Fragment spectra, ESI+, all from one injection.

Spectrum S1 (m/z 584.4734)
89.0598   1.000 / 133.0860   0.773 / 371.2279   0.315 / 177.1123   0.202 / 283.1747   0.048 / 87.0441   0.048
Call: [M+NH4]+ of C30H62O9; a weak lead is CCCCCCCCCCCCCCOCCOCCOCCOCCOCCOCCOCCOCCO or something close to it. Class: Organooxygen compounds. Elutes at 679 s.
Candidates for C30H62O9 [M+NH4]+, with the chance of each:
- CCCCCCCCCCCCCCOCCOCCOCCOCCOCCOCCOCCOCCO 60%
- other 40%
Peak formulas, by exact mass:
- 371.2279 C16H35O9+
- 283.1747 C12H27O7+
- 177.1123 C8H17O4+
- 133.0860 C6H13O3+
- 89.0598 C4H9O2+
- 87.0441 C4H7O2+

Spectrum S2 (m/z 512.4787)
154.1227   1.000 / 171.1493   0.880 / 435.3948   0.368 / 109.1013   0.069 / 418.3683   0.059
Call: Formula candidates: C30H62N3O3+ (score 0.79, explains 94%). Top candidate: [M+H]+ of C30H61N3O3. Assuming C30H62N3O3+: main product ions: 435.3948 C27H51N2O2+, 171.1493 C9H19N2O+, 154.1227 C9H16NO+, 109.1013 C8H13+. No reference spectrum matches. Elutes at 680 s.

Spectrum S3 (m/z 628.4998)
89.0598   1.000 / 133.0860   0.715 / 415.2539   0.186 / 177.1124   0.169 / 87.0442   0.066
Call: [M+NH4]+ of C32H66O10; a weak lead is CCCCCCCCCCCCCCOCCOCCOCCOCCOCCOCCOCCOCCOCCO or something close to it. Class: Organooxygen compounds. Elutes at 680 s.
Candidates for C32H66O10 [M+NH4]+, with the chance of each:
- CCCCCCCCCCCCCCOCCOCCOCCOCCOCCOCCOCCOCCOCCO 66%
- other 34%
Peak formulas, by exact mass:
- 415.2539 C18H39O10+
- 177.1124 C8H17O4+
- 133.0860 C6H13O3+
- 89.0598 C4H9O2+
- 87.0442 C4H7O2+

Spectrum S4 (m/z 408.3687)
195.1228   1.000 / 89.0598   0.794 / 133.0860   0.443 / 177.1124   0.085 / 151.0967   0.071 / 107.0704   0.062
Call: [M+NH4]+ of C22H46O5; a weak lead is 2-[2-[2-(2-tetradecoxyethoxy)ethoxy]ethoxy]ethanol, CCCCCCCCCCCCCCOCCOCCOCCOCCO or something close to it. Class: Organooxygen compounds. Elutes at 682 s.
Candidates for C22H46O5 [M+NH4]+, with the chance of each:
- 2-[2-[2-(2-tetradecoxyethoxy)ethoxy]ethoxy]ethanol, CCCCCCCCCCCCCCOCCOCCOCCOCCO 64%
- other 36%
Peak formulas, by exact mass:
- 195.1228 C8H19O5+
- 151.0967 C6H15O4+
- 107.0704 C4H11O3+

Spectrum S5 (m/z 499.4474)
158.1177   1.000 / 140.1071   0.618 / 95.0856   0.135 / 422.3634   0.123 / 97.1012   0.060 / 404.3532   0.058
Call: Tentative composition C29H59N2O4+. Class: Fatty Acyls. Elutes at 684 s.
Peak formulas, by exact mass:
- 422.3634 C26H48NO3+ loss of C3H11NO
- 404.3532 C26H46NO2+ loss of C3H13NO2
- 158.1177 C8H16NO2+
- 140.1071 C8H14NO+
- 97.1012 C7H13+
- 95.0856 C7H11+

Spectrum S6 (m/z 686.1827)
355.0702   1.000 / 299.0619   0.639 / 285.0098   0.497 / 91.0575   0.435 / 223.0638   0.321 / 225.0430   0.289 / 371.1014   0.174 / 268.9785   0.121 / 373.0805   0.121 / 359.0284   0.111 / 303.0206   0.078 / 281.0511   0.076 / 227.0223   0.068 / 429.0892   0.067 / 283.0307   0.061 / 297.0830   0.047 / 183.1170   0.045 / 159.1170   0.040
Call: Likely siloxane background ion. Elutes at 685 s.

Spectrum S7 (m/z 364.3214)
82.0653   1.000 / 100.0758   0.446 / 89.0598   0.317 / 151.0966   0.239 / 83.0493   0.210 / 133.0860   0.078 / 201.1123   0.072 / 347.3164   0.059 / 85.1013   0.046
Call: Composition C23H42NO2+; not identified further. This scan alone may not settle the call. Elutes at 687 s.
Peak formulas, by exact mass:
- 100.0758 C5H10NO+
- 85.1013 C6H13+
- 83.0493 C5H7O+
- 82.0653 C5H8N+

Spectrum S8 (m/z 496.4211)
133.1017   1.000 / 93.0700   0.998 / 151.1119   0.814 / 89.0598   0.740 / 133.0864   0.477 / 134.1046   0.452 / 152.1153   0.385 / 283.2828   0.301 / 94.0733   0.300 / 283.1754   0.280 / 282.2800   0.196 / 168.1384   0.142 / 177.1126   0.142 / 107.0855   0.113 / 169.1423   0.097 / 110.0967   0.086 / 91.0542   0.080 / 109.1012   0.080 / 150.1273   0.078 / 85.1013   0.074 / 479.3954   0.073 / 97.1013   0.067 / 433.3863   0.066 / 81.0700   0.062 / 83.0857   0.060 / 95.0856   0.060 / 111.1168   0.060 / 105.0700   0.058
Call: Ion C26H58NO7+, likely [M+NH4]+ of C26H54O7; structure open. Elutes at 687 s.
Candidates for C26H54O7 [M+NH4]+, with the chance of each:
- 3,6,9,12,15,18-Hexaoxadotriacontan-1-ol, CCCCCCCCCCCCCCOCCOCCOCCOCCOCCOCCO 34%
- other 66%
Peak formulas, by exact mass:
- 479.3954 C26H55O7+ loss of NH3
- 283.1754 C12H27O7+
- 168.1384 C10H18NO+
- 151.1119 C10H15O+
- 150.1273 C10H16N+
- 133.1017 C10H13+
- 111.1168 C8H15+
- 109.1012 C8H13+
- 107.0855 C8H11+
- 105.0700 C8H9+
- 97.1013 C7H13+
- 95.0856 C7H11+
- 93.0700 C7H9+
- 91.0542 C7H7+
- 85.1013 C6H13+
- 83.0857 C6H11+
- 81.0700 C6H9+

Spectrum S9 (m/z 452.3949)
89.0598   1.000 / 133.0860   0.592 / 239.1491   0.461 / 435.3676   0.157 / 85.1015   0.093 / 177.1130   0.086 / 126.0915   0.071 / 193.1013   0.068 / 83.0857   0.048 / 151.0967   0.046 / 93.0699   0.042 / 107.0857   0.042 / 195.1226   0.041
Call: Likely CCCCCCCCCCCCCCOCCOCCOCCOCCOCCO or a close isomer (C24H50O6, [M+NH4]+). Class: Organooxygen compounds. Elutes at 688 s.
Candidates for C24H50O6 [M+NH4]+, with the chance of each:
- CCCCCCCCCCCCCCOCCOCCOCCOCCOCCO 72%
- other 28%
Peak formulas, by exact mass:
- 435.3676 C24H51O6+ loss of NH3
- 239.1491 C10H23O6+
- 195.1226 C8H19O5+
- 151.0967 C6H15O4+
- 107.0857 C8H11+
- 93.0699 C7H9+
- 85.1015 C6H13+
- 83.0857 C6H11+

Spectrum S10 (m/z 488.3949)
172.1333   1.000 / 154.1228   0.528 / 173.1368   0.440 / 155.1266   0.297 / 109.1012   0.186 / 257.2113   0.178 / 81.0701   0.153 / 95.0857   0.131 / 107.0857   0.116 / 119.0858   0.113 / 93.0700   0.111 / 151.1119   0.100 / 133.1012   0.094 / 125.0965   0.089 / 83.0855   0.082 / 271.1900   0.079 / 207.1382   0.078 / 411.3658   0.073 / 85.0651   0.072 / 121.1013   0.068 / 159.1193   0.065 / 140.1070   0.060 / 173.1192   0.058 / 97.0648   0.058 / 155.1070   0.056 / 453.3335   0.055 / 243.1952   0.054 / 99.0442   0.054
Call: Tentative composition C27H54NO6+. Elutes at 688 s.
Peak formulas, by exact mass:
- 271.1900 C15H27O4+
- 257.2113 C15H29O3+
- 243.1952 C14H27O3+
- 207.1382 C13H19O2+
- 172.1333 C9H18NO2+
- 155.1070 C9H15O2+
- 154.1228 C9H16NO+
- 151.1119 C10H15O+
- 133.1012 C10H13+
- 125.0965 C8H13O+
- 121.1013 C9H13+
- 119.0858 C9H11+
- 109.1012 C8H13+
- 107.0857 C8H11+
- 99.0442 C5H7O2+
- 97.0648 C6H9O+
- 95.0857 C7H11+
- 93.0700 C7H9+
- 85.0651 C5H9O+
- 83.0855 C6H11+
- 81.0701 C6H9+

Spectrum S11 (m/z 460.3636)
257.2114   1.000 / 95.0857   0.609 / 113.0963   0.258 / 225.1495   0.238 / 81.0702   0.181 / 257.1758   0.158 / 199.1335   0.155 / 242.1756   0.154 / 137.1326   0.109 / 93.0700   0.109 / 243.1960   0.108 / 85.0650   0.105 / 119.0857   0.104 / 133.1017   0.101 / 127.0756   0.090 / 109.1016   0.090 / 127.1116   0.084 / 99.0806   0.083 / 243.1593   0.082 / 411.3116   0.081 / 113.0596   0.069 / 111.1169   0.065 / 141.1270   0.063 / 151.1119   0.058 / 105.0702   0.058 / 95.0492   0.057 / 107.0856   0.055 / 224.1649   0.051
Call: Ion C25H50NO6+, likely [M+NH4]+ of C25H46O6; structure open. Elutes at 689 s.
Peak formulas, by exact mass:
- 411.3116 C24H43O5+ loss of CH7NO
- 257.2114 C15H29O3+
- 257.1758 C14H25O4+
- 243.1960 C14H27O3+
- 243.1593 C13H23O4+
- 242.1756 C13H24NO3+
- 225.1495 C13H21O3+
- 224.1649 C13H22NO2+
- 199.1335 C11H19O3+
- 151.1119 C10H15O+
- 141.1270 C9H17O+
- 137.1326 C10H17+
- 133.1017 C10H13+
- 127.1116 C8H15O+
- 127.0756 C7H11O2+
- 119.0857 C9H11+
- 113.0963 C7H13O+
- 113.0596 C6H9O2+
- 111.1169 C8H15+
- 109.1016 C8H13+
- 107.0856 C8H11+
- 105.0702 C8H9+
- 99.0806 C6H11O+
- 95.0857 C7H11+
- 95.0492 C6H7O+
- 93.0700 C7H9+
- 85.0650 C5H9O+
- 81.0702 C6H9+

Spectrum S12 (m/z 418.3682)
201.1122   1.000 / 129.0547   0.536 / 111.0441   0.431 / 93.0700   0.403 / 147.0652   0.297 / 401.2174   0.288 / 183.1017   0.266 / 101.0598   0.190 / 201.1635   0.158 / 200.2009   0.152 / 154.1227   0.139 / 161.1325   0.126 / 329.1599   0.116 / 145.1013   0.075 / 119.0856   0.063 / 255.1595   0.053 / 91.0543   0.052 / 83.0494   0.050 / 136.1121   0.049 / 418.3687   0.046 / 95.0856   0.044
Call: Composition C27H48NO2+; not identified further. Another ion of the same compound would help confirm this. Some main peaks are unassigned, so the spectrum may be mixed. Elutes at 689 s.

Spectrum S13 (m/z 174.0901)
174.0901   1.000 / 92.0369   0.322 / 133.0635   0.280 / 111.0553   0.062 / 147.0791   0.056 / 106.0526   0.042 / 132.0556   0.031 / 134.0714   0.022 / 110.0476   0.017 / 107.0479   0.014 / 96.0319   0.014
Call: Precursor loses HCN to 147.0791. By mass alone: 134.0714 C7H8N3+, 132.0556 C7H6N3+. No formula scored well. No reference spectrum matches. Elutes at 690 s.

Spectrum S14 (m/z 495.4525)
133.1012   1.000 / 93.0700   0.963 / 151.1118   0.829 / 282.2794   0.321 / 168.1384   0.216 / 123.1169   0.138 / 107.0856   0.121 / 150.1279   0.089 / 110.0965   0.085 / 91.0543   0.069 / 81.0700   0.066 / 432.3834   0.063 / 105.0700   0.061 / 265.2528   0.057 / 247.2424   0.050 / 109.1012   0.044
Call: Tentative composition C30H59N2O3+. Another ion of the same compound would help confirm this. Elutes at 690 s.
Peak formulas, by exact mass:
- 432.3834 C28H50NO2+ loss of C2H9NO
- 282.2794 C18H36NO+
- 265.2528 C18H33O+
- 247.2424 C18H31+
- 168.1384 C10H18NO+
- 151.1118 C10H15O+
- 150.1279 C10H16N+
- 133.1012 C10H13+
- 123.1169 C9H15+
- 110.0965 C7H12N+
- 109.1012 C8H13+
- 107.0856 C8H11+
- 105.0700 C8H9+
- 93.0700 C7H9+
- 91.0543 C7H7+
- 81.0700 C6H9+

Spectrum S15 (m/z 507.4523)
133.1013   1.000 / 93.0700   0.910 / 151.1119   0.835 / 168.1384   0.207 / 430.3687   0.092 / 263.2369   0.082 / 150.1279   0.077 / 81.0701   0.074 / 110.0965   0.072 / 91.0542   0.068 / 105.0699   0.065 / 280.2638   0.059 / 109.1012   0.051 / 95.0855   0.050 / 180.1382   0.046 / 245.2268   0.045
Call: Tentative composition C31H59N2O3+. Another ion of the same compound would help confirm this. Elutes at 690 s.
Peak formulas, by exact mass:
- 430.3687 C28H48NO2+ loss of C3H11NO
- 280.2638 C18H34NO+
- 263.2369 C18H31O+
- 245.2268 C18H29+
- 180.1382 C11H18NO+
- 168.1384 C10H18NO+
- 151.1119 C10H15O+
- 150.1279 C10H16N+
- 133.1013 C10H13+
- 110.0965 C7H12N+
- 109.1012 C8H13+
- 105.0699 C8H9+
- 95.0855 C7H11+
- 93.0700 C7H9+
- 91.0542 C7H7+
- 81.0701 C6H9+

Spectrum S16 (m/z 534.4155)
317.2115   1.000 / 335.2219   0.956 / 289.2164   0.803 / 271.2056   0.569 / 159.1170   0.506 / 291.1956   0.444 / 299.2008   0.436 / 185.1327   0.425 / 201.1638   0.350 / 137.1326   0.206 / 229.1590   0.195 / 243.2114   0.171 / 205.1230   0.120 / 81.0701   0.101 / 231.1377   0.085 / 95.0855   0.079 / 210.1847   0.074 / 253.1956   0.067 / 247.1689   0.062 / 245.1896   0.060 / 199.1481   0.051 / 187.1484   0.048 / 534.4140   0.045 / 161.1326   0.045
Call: Tentative composition C32H56NO5+. This scan alone may not settle the call. Elutes at 692 s.
Peak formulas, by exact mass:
- 534.4140 C32H56NO5+ precursor
- 335.2219 C20H31O4+
- 317.2115 C20H29O3+
- 291.1956 C18H27O3+
- 289.2164 C19H29O2+
- 271.2056 C19H27O+
- 253.1956 C19H25+
- 247.1689 C16H23O2+
- 245.1896 C17H25O+
- 243.2114 C18H27+
- 231.1377 C15H19O2+
- 229.1590 C16H21O+
- 210.1847 C13H24NO+
- 205.1230 C13H17O2+
- 201.1638 C15H21+
- 199.1481 C15H19+
- 187.1484 C14H19+
- 185.1327 C14H17+
- 161.1326 C12H17+
- 159.1170 C12H15+
- 137.1326 C10H17+
- 95.0855 C7H11+
- 81.0701 C6H9+

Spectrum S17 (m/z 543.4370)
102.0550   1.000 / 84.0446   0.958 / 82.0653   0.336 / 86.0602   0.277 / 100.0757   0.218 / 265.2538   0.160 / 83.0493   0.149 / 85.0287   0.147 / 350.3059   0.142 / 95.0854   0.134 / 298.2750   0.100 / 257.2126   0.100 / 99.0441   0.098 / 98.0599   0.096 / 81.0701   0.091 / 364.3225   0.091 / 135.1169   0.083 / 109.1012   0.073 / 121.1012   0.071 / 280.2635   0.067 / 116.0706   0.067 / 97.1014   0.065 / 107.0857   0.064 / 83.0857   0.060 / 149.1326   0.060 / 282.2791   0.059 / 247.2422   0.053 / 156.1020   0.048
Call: Tentative composition C30H59N2O6+. Elutes at 692 s.
Peak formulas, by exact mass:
- 350.3059 C22H40NO2+
- 298.2750 C18H36NO2+
- 282.2791 C18H36NO+
- 280.2635 C18H34NO+
- 265.2538 C18H33O+
- 247.2422 C18H31+
- 156.1020 C8H14NO2+
- 149.1326 C11H17+
- 135.1169 C10H15+
- 121.1012 C9H13+
- 116.0706 C5H10NO2+
- 109.1012 C8H13+
- 107.0857 C8H11+
- 102.0550 C4H8NO2+
- 100.0757 C5H10NO+
- 99.0441 C5H7O2+
- 98.0599 C5H8NO+
- 97.1014 C7H13+
- 95.0854 C7H11+
- 86.0602 C4H8NO+
- 85.0287 C4H5O2+
- 84.0446 C4H6NO+
- 83.0857 C6H11+
- 83.0493 C5H7O+
- 82.0653 C5H8N+
- 81.0701 C6H9+

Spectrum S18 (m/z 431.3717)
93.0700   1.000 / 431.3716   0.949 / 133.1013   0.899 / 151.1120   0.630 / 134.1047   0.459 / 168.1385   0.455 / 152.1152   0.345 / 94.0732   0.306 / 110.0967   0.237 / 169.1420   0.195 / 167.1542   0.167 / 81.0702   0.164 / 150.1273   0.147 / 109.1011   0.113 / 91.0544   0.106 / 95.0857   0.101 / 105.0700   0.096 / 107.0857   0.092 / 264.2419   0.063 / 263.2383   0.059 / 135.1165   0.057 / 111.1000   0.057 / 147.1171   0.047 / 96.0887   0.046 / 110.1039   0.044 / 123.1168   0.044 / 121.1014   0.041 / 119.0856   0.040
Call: Composition C28H48NO2+; not identified further. What was isolated is the M+1 isotope of that ion. Elutes at 693 s.

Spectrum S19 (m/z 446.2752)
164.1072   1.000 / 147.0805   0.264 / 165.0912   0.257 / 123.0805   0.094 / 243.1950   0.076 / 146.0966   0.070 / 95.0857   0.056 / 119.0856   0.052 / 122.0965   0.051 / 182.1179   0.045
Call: Composition C22H40NO8+; not identified further. This scan alone may not settle the call. Elutes at 693 s.
Peak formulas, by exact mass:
- 243.1950 C14H27O3+
- 182.1179 C10H16NO2+
- 165.0912 C10H13O2+
- 164.1072 C10H14NO+
- 147.0805 C10H11O+
- 123.0805 C8H11O+
- 119.0856 C9H11+
- 95.0857 C7H11+

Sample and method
Source given for the study: environmental samples
Mass spectrometer: Q Exactive
Preparation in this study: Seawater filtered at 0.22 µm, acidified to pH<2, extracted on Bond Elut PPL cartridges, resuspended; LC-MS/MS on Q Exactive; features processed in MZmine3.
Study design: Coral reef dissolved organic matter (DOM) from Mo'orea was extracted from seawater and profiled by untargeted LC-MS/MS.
Method: Q Exactive LC-MS/MS, PPL extract
Material: seawater DOM (PPL extract)
Setting: coral reef, Mo'orea
Project: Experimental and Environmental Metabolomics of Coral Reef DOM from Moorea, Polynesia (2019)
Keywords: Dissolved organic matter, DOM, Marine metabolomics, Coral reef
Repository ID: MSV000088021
